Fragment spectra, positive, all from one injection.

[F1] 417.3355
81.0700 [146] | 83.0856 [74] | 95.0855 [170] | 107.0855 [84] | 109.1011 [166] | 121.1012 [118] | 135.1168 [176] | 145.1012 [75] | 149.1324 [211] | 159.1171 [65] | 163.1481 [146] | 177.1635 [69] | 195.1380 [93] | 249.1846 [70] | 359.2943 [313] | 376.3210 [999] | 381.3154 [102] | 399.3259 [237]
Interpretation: Best ion formula, uncertain: C27H45O3+. RT = 305 s.
Assigned peaks: 399.3259: C27H43O2+ loss of H2O; 381.3154: C27H41O+ loss of 2 H2O; 359.2943: C24H39O2+ loss of C3H6O; 249.1846: C16H25O2+; 195.1380: C12H19O2+; 177.1635: C13H21+; 163.1481: C12H19+; 149.1324: C11H17+; 109.1011: C8H13+; 107.0855: C8H11+; 95.0855: C7H11+; 83.0856: C6H11+; 81.0700: C6H9+
Ranked candidates: Calcitriol, C=C1C(=CC=C2CCCC3(C)C2CCC3C(C)CCCC(C)(C)O)CC(O)CC1O as [M+H]+: 9%; Secalciferol, C=C1CCC(O)CC1=CC=C1CCCC2(C)C1CCC2C(C)CCC(O)C(C)(C)O as [M+H]+: 6%; 3beta,7beta-Dihydroxy-5beta-cholestan-26-oic acid, CC(CCCC(C)C1CCC2C3C(O)CC4CC(O)CCC4(C)C3CCC12C)C(=O)O as [M+H-H2O]+: 5%; epoxy-7alpha-hydroxycholesterol, CC(CCC1OC1(C)C)C1CCC2C3C(O)C=C4CC(O)CCC4(C)C3CCC12C as [M+H]+: 4%; other: 76%

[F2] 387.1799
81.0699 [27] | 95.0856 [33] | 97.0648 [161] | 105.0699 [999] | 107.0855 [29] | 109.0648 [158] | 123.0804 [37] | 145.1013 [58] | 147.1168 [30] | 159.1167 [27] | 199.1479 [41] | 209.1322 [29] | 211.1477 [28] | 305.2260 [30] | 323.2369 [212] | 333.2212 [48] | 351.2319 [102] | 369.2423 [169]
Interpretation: Tentatively Cc1ccc(C2OC3COC(c4ccc(C)cc4)OC3C(C(O)CO)O2)cc1 or a related isomer (C22H26O6, [M+H]+). RT = 306 s.
Assigned peaks: 199.1479: C15H19+; 109.0648: C7H9O+; 105.0699: C8H9+; 97.0648: C6H9O+
Ranked candidates for C22H26O6 [M+H]+: Cc1ccc(C2OC3COC(c4ccc(C)cc4)OC3C(C(O)CO)O2)cc1: 38%; Cc1ccc(C2OCC(C(O)C(O)C3COC(c4ccc(C)cc4)O3)O2)cc1: 4%; Cc1ccc(C2OCC(C3OC(c4ccc(C)cc4)OC3C(O)CO)O2)cc1: 4%; other: 54%

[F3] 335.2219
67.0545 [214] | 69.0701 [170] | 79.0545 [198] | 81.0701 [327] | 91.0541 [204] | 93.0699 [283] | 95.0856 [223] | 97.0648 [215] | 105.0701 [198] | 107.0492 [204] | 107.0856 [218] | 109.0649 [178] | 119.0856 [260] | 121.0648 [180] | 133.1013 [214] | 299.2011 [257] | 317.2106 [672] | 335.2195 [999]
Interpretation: Best ion formula, uncertain: C18H32NaO4+. RT = 308 s.
Assigned peaks: 335.2195: precursor; 121.0648: C8H9O+; 119.0856: C9H11+; 109.0649: C7H9O+; 107.0856: C8H11+; 107.0492: C7H7O+; 105.0701: C8H9+; 97.0648: C6H9O+; 95.0856: C7H11+; 93.0699: C7H9+; 91.0541: C7H7+; 81.0701: C6H9+; 79.0545: C6H7+; 69.0701: C5H9+; 67.0545: C5H7+

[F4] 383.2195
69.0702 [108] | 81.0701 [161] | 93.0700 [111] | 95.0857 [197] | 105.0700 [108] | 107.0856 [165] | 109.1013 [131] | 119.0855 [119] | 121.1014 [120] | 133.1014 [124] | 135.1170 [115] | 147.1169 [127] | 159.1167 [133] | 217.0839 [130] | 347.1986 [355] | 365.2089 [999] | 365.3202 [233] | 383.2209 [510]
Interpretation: Likely Iloprost, CC#CCC(C)C(O)C=CC1C(O)CC2CC(=CCCCC(=O)O)CC21 (C22H32O4, [M+Na]+). RT = 310 s.
Assigned peaks: 383.2209: precursor; 365.2089: C22H30NaO3+ loss of H2O; 217.0839: C11H14NaO3+; 119.0855: C9H11+; 109.1013: C8H13+; 107.0856: C8H11+; 105.0700: C8H9+; 95.0857: C7H11+; 93.0700: C7H9+; 81.0701: C6H9+ (*C(C)CC#CC); 69.0702: C5H9+
Ranked candidates for C22H32O4 [M+Na]+: Iloprost, CC#CCC(C)C(O)C=CC1C(O)CC2CC(=CCCCC(=O)O)CC21: 81%; other: 19%

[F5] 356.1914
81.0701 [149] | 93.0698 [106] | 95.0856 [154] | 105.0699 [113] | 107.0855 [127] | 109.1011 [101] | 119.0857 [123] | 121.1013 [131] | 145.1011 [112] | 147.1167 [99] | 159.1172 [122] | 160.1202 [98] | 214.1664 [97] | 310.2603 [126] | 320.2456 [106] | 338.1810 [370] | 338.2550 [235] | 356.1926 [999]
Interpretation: Best ion formula, uncertain: C20H28NaO4+. The selected precursor is its M+1 isotope peak. RT = 310 s

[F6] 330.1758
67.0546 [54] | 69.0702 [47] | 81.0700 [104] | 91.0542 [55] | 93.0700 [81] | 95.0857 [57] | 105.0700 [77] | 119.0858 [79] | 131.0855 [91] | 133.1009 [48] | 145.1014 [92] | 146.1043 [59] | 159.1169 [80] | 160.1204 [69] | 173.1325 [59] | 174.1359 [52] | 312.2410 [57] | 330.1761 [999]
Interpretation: Candidate ion formulas, none certain: C12H28NO9+, score 0.31. Small ions: 119.0858 C9H11+, 105.0700 C8H9+, 95.0857 C7H11+, 93.0700 C7H9+, 91.0542 C7H7+, 81.0700 C6H9+, 69.0702 C5H9+, 67.0546 C5H7+. RT = 312 s

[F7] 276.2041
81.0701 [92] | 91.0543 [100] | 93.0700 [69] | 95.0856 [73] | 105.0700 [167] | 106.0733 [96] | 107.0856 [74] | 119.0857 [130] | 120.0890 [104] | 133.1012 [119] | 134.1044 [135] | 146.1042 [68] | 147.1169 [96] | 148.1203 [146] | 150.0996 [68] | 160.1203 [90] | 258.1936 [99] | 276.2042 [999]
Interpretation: Composition C18H27O2+; not identified further. The selected precursor is its M+1 isotope peak. RT = 313 s

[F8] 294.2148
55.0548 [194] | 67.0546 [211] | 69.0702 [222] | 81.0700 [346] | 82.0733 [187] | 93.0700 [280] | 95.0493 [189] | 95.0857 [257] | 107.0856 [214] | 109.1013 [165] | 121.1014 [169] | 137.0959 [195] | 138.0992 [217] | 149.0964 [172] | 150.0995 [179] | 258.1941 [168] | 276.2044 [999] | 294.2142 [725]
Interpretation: Composition C18H29O3+; not identified further. The selected precursor is its M+1 isotope peak. RT = 314 s

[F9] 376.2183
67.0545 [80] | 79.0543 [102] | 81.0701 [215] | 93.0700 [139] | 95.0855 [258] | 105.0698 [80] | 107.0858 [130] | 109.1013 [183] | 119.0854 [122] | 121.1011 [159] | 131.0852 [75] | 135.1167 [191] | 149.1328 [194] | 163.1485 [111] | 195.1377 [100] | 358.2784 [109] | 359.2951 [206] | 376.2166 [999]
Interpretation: Small ions: 163.1485 C12H19+, 149.1328 C11H17+, 119.0854 C9H11+, 109.1013 C8H13+, 107.0858 C8H11+, 105.0698 C8H9+, 95.0855 C7H11+, 93.0700 C7H9+, 81.0701 C6H9+, 79.0543 C6H7+, 67.0545 C5H7+. RT = 314 s

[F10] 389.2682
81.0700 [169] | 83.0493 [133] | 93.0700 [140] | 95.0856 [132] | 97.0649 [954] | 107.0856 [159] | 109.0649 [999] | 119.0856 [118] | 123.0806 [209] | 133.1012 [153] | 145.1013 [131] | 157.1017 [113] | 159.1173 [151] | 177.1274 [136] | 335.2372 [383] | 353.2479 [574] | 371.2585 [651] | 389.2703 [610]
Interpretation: Tentatively 12beta-Hydroxy-3-oxochol-4-en-24-oic Acid, CC(CCC(=O)O)C1CCC2C3CCC4=CC(=O)CCC4(C)C3CC(O)C12C or a related isomer (C24H36O4, [M+H]+). RT = 315 s.
Assigned peaks: 389.2703: precursor; 371.2585: C24H35O3+ loss of H2O; 353.2479: C24H33O2+ loss of 2 H2O; 335.2372: C24H31O+ loss of 3 H2O; 177.1274: C12H17O+; 157.1017: C12H13+; 123.0806: C8H11O+; 119.0856: C9H11+; 109.0649: C7H9O+; 107.0856: C8H11+; 97.0649: C6H9O+; 95.0856: C7H11+; 93.0700: C7H9+; 83.0493: C5H7O+; 81.0700: C6H9+
Ranked candidates for C24H36O4 [M+H]+: 12beta-Hydroxy-3-oxochol-4-en-24-oic Acid, CC(CCC(=O)O)C1CCC2C3CCC4=CC(=O)CCC4(C)C3CC(O)C12C: 34%; 7alpha-hydroxy-3-oxochol-4-en-24-oate, CC(CCC(=O)O)C1CCC2C3C(O)CC4=CC(=O)CCC4(C)C3CCC12C: 9%; CC(CCC(=O)O)C1CCC2C3CCC4=CC(=O)CCC4(C)C3(O)CCC12C: 6%; 6beta-Hydroxy-3-oxochol-4-en-24-oic Acid, CC(CCC(=O)O)C1CCC2C3CC(O)C4=CC(=O)CCC4(C)C3CCC12C: 6%; other: 45%

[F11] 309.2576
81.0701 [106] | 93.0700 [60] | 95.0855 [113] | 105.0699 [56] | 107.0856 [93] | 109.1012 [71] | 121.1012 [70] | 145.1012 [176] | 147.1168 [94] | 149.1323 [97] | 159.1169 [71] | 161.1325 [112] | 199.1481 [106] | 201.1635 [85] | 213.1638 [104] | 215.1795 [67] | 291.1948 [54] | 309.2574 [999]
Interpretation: Best ion formula, uncertain: C23H33+. RT = 316 s.
Assigned peaks: 309.2574: precursor; 215.1795: C16H23+ loss of C7H10; 213.1638: C16H21+ loss of C7H12; 201.1635: C15H21+; 199.1481: C15H19+; 161.1325: C12H17+; 149.1323: C11H17+; 109.1012: C8H13+; 107.0856: C8H11+; 105.0699: C8H9+; 95.0855: C7H11+; 93.0700: C7H9+; 81.0701: C6H9+

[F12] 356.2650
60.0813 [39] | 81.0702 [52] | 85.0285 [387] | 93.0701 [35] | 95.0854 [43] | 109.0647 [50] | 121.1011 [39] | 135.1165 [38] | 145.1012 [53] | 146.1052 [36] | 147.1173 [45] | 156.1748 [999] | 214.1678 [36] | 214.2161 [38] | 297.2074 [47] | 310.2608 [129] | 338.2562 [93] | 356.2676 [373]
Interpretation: Small ions: 156.1748 C10H22N+, 109.0647 C7H9O+, 85.0285 C4H5O2+, 81.0702 C6H9+. RT = 317 s

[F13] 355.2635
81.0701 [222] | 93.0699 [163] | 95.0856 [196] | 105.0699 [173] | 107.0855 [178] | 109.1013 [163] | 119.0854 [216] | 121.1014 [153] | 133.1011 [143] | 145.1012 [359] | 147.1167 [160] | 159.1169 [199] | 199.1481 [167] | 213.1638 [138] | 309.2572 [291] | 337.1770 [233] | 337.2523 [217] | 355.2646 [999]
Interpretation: [M+H-2H2O]+ of C24H38O4; best candidate, uncertain: 12-Ketolithocholic acid, CC(CCC(=O)O)C1CCC2C3CCC4CC(O)CCC4(C)C3CC(=O)C12C. Likely class: Steroids and steroid derivatives. RT = 318 s.
Assigned peaks: 355.2646: precursor; 337.2523: C24H33O+ loss of H2O; 309.2572: C23H33+ loss of CH2O2; 213.1638: C16H21+; 199.1481: C15H19+; 119.0854: C9H11+; 109.1013: C8H13+; 107.0855: C8H11+; 105.0699: C8H9+; 95.0856: C7H11+; 93.0699: C7H9+; 81.0701: C6H9+
Ranked candidates for C24H38O4 [M+H-2H2O]+: 12-Ketolithocholic acid, CC(CCC(=O)O)C1CCC2C3CCC4CC(O)CCC4(C)C3CC(=O)C12C: 67%; other: 33%

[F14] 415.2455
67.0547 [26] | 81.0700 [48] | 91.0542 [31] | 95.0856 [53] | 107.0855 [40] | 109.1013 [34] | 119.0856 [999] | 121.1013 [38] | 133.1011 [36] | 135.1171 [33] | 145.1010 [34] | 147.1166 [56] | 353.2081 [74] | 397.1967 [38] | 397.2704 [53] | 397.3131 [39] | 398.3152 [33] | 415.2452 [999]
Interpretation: Best ion formula, uncertain: C23H36NaO5+. RT = 320 s.
Assigned peaks: 415.2452: precursor; 353.2081: C21H30NaO3+ loss of C2H6O2; 119.0856: C9H11+; 95.0856: C7H11+; 81.0700: C6H9+

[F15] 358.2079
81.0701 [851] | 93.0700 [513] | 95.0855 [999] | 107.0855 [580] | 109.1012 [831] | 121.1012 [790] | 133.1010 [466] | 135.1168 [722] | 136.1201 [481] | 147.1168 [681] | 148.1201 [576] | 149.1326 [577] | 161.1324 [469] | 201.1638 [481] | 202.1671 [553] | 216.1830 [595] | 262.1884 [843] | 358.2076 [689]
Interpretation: Small ions: 149.1326 C11H17+, 109.1012 C8H13+, 107.0855 C8H11+, 95.0855 C7H11+, 93.0700 C7H9+, 81.0701 C6H9+. RT = 321 s

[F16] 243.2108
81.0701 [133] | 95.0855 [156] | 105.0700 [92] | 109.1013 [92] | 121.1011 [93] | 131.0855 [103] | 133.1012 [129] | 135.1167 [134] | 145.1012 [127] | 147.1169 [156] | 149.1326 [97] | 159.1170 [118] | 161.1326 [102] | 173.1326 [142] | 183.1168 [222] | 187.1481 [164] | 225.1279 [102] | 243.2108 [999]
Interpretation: Composition C18H27+; not identified further. RT = 322 s.
Assigned peaks: 243.2108: precursor; 187.1481: C14H19+ loss of C4H8; 173.1326: C13H17+ loss of C5H10; 161.1326: C12H17+ loss of C6H10; 149.1326: C11H17+ loss of C7H10; 109.1013: C8H13+; 105.0700: C8H9+; 95.0855: C7H11+; 81.0701: C6H9+

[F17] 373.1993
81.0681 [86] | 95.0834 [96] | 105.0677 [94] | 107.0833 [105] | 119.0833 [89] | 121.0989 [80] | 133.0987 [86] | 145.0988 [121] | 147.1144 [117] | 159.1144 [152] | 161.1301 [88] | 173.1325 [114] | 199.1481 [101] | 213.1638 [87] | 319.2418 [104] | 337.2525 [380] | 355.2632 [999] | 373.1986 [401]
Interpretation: Best ion formula, uncertain: C20H30NaO5+. This scan alone may not settle the call. Some main peaks are unassigned, so the spectrum may be mixed. RT = 322 s

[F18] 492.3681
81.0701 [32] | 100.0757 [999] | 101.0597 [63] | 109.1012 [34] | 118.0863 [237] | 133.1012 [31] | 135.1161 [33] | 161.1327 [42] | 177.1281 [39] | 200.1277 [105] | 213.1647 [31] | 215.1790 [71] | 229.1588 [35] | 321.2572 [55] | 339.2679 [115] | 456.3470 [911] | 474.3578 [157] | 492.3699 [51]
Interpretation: Likely Val-DCA, CC(C)C(NC(=O)CCC(C)C1CCC2C3CCC4CC(O)CCC4(C)C3CC(O)C12C)C(=O)O or a close isomer (C29H49NO5, [M+H]+). Likely class: Steroids and steroid derivatives. RT = 322 s.
Assigned peaks: 492.3699: precursor; 474.3578: C29H48NO4+ loss of H2O; 456.3470: C29H46NO3+ loss of 2 H2O; 215.1790: C16H23+; 200.1277: C10H18NO3+; 161.1327: C12H17+; 118.0863: C5H12NO2+; 101.0597: C5H9O2+; 100.0757: C5H10NO+

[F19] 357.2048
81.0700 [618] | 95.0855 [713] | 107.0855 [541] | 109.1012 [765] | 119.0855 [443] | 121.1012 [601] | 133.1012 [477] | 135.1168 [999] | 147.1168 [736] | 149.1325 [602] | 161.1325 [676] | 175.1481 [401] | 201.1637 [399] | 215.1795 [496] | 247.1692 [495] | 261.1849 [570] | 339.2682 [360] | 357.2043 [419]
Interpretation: C20H30NaO4+; most likely C20H30O4 as [M+Na]+. No structure assigned. RT = 323 s.
Assigned peaks: 357.2043: precursor; 261.1849: C17H25O2+ loss of C3H5NaO2; 247.1692: C16H23O2+; 215.1795: C16H23+; 201.1637: C15H21+; 175.1481: C13H19+; 161.1325: C12H17+; 149.1325: C11H17+; 119.0855: C9H11+; 109.1012: C8H13+; 107.0855: C8H11+; 95.0855: C7H11+; 81.0700: C6H9+

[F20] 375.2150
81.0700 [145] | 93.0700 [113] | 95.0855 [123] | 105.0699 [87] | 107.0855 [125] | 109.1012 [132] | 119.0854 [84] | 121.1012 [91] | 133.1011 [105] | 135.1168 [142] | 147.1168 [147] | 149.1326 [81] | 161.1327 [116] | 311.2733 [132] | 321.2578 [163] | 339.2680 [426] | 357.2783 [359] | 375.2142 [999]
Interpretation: Best ion formula, uncertain: C20H32NaO5+. This scan alone may not settle the call. RT = 323 s.
Assigned peaks: 375.2142: precursor; 161.1327: C12H17+; 149.1326: C11H17+; 119.0854: C9H11+; 109.1012: C8H13+; 107.0855: C8H11+; 105.0699: C8H9+; 95.0855: C7H11+; 93.0700: C7H9+; 81.0700: C6H9+

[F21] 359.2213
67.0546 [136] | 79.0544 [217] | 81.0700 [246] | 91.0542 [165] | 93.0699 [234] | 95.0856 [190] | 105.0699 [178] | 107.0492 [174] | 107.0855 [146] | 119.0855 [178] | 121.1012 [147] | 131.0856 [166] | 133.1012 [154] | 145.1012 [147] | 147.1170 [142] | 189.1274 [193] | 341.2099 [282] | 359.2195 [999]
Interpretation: Precursor loses H2O to 341.2099. Small ions: 119.0855 C9H11+, 107.0855 C8H11+, 107.0492 C7H7O+, 105.0699 C8H9+, 95.0856 C7H11+, 93.0699 C7H9+, 91.0542 C7H7+, 81.0700 C6H9+, 79.0544 C6H7+, 67.0546 C5H7+. RT = 324 s

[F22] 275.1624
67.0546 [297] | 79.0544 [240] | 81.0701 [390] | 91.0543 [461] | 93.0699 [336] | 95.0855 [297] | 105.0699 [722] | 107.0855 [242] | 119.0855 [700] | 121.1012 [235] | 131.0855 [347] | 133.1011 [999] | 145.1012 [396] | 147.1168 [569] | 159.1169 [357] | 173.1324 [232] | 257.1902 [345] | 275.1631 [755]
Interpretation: Best ion formula, uncertain: C15H24NaO3+. RT = 329 s.
Assigned peaks: 275.1631: precursor; 173.1324: C13H17+; 119.0855: C9H11+; 107.0855: C8H11+; 105.0699: C8H9+; 95.0855: C7H11+; 93.0699: C7H9+; 91.0543: C7H7+; 81.0701: C6H9+; 79.0544: C6H7+; 67.0546: C5H7+

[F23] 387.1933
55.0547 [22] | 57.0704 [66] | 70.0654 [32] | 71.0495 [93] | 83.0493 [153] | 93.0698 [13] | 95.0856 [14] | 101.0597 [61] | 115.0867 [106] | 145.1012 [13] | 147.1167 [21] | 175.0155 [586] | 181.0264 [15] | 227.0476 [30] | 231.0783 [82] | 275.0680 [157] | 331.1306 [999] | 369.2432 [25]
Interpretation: Best ion formula, uncertain: C21H27N2O5+. RT = 330 s

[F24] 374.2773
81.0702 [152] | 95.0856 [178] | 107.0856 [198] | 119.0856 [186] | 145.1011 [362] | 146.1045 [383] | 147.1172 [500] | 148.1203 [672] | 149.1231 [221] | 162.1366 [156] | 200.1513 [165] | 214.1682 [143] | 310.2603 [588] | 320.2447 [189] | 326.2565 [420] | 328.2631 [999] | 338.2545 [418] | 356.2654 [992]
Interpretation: Precursor loses 3 H2O to 320.2447, CH2O2 + H2O to 310.2603. Small ions: 119.0856 C9H11+, 107.0856 C8H11+, 95.0856 C7H11+, 81.0702 C6H9+. RT = 331 s

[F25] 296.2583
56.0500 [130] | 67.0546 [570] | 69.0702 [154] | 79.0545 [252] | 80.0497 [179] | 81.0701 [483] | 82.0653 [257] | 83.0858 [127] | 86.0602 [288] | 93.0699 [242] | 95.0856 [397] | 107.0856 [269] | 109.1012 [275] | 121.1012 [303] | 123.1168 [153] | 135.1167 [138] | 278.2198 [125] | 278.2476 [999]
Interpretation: A weak lead: SPB 18:3;O2, C18H33NO2, [M+H]+. RT = 331 s.
Assigned peaks: 278.2476: C18H32NO+ loss of H2O; 123.1168: C9H15+; 109.1012: C8H13+; 107.0856: C8H11+; 95.0856: C7H11+; 93.0699: C7H9+; 86.0602: C4H8NO+; 83.0858: C6H11+; 82.0653: C5H8N+; 81.0701: C6H9+; 80.0497: C5H6N+; 79.0545: C6H7+; 69.0702: C5H9+; 67.0546: C5H7+; 56.0500: C3H6N+

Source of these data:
Source given for the study: environmental samples
Acquired on: Q Exactive
Study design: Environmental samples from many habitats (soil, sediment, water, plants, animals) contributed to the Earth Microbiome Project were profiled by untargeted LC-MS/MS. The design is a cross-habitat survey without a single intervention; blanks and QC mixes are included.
Preparation in this study: Extraction in 7:3 MeOH:water (bulk) or 9:1 ethanol:water (swabs), Oasis HLB SPE, Vanquish UHPLC Kinetex C18, Q Exactive positive-mode DDA.
Method: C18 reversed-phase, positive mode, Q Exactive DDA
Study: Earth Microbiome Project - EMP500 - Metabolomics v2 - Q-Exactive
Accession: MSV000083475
